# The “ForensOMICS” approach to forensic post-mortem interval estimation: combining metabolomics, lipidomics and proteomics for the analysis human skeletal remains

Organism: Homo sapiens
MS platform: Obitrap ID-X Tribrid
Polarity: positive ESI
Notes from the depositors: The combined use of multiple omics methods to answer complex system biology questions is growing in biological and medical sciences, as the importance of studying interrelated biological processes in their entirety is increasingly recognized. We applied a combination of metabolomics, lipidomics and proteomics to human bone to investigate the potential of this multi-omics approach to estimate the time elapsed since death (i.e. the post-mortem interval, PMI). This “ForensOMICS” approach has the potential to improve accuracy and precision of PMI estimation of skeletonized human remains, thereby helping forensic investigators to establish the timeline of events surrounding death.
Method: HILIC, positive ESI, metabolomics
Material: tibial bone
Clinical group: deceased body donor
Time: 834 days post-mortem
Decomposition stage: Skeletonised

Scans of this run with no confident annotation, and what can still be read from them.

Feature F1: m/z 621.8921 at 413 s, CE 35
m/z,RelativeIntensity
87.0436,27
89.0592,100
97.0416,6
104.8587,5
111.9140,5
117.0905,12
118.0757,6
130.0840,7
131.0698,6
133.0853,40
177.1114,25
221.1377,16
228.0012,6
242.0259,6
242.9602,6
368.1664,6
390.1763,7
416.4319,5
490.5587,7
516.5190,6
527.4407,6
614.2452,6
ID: No formula scored well. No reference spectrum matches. The spectrum may be mixed.

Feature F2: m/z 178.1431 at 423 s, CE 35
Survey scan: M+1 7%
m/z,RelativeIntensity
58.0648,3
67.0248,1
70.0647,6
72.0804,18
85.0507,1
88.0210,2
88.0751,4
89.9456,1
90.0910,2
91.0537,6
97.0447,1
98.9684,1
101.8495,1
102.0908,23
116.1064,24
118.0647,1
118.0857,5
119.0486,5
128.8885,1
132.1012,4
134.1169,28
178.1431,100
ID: Tentatively ethyl-tris(2-hydroxyethyl)azanium, CC[N+](CCO)(CCO)CCO (C8H20NO3, [M]+). Likely class: Organonitrogen compounds.
Ranked candidates for C8H20NO3 [M]+: ethyl-tris(2-hydroxyethyl)azanium, CC[N+](CCO)(CCO)CCO: 67%; other: 33%
Assigned peaks: 58.0648 C3H8N+; 70.0647 C4H8N+; 72.0804 C4H10N+; 88.0751 C4H10NO+ (C4H10O2 lost); 90.0910 C4H12NO+ (C4H8O2 lost); 91.0537 C7H7+ (CH13NO3 lost); 102.0908 C5H12NO+ (C3H8O2 lost); 116.1064 C6H14NO+ (C2H6O2 lost); 118.0857 C5H12NO2+ (C3H8O lost); 132.1012 C6H14NO2+ (C2H6O lost); 134.1169 C6H16NO2+ (C2H4O lost); 178.1431 C8H20NO3+ (precursor)

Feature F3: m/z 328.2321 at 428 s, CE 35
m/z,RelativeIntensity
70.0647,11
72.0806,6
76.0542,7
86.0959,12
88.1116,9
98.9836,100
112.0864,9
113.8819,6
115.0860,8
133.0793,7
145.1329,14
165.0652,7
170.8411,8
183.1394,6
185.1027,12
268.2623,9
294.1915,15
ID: No formula scored well. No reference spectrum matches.
